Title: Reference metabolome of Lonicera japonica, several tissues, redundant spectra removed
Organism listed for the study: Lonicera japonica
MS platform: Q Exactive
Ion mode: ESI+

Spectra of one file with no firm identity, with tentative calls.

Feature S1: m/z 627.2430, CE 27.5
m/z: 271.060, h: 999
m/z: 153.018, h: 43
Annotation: Tentative composition C33H39O12+.
Peak formulas, by exact mass: 271.060 C15H11O5+; 153.018 C7H5O4+

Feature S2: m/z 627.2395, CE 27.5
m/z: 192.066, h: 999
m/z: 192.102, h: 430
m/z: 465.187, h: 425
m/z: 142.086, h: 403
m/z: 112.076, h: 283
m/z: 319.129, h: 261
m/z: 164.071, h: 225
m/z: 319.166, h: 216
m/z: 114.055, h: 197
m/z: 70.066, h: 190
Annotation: Neutral losses: C6H10O5 to 465.187. By mass alone: 142.086 C7H12NO2+, 114.055 C5H8NO2+, 112.076 C6H10NO+. Ranked ion formulas (unconfirmed): C28H39N2O14+ (92% of fragment height). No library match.

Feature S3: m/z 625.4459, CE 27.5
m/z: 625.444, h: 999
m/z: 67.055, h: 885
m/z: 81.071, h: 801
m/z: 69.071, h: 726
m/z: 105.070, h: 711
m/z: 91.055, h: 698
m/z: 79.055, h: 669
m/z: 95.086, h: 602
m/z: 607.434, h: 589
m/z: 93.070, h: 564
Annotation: By mass alone: 105.070 C8H9+, 95.086 C7H11+, 93.070 C7H9+, 91.055 C7H7+, 81.071 C6H9+, 79.055 C6H7+. No formula scored well. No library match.

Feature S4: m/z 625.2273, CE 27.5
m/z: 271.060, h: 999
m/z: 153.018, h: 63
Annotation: Ranked ion formulas (unconfirmed): C33H37O12+ (100% of fragment height). If right, neutral C33H36O12, [M+H]+. If C33H37O12+: assigned ions: 271.060 C15H11O5+, 153.018 C7H5O4+. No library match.

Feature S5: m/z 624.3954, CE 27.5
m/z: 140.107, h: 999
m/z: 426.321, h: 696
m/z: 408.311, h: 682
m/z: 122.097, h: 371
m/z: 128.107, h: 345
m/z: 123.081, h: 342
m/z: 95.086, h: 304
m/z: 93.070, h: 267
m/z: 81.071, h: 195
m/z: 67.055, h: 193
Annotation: Tentative composition C30H58NO12+.
Peak formulas, by exact mass: 426.321 C24H44NO5+; 140.107 C8H14NO+; 128.107 C7H14NO+; 123.081 C8H11O+; 122.097 C8H12N+; 95.086 C7H11+; 93.070 C7H9+; 81.071 C6H9+; 67.055 C5H7+

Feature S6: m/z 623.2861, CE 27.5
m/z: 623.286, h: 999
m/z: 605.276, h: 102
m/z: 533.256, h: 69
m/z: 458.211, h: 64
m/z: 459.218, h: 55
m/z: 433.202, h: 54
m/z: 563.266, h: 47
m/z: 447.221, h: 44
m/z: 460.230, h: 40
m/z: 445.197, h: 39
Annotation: Tentative composition C36H39N4O6+.
Peak formulas, by exact mass: 623.286 C36H39N4O6+ precursor; 605.276 C36H37N4O5+ (H2O lost); 563.266 C34H35N4O4+ (C2H4O2 lost); 533.256 C33H33N4O3+ (C3H6O3 lost); 447.221 C31H29NO2+•; 433.202 C27H29O5+

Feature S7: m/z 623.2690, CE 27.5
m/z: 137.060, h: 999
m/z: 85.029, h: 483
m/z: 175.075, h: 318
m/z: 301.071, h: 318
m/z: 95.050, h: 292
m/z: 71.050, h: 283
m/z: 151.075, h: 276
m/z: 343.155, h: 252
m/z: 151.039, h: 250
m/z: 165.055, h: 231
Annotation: By mass alone: 95.050 C6H7O+, 85.029 C4H5O2+. No formula scored well. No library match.

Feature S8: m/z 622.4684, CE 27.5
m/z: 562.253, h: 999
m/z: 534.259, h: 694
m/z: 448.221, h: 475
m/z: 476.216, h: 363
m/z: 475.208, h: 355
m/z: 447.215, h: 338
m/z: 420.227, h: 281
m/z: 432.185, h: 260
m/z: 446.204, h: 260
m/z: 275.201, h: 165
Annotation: No formula scored well. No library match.
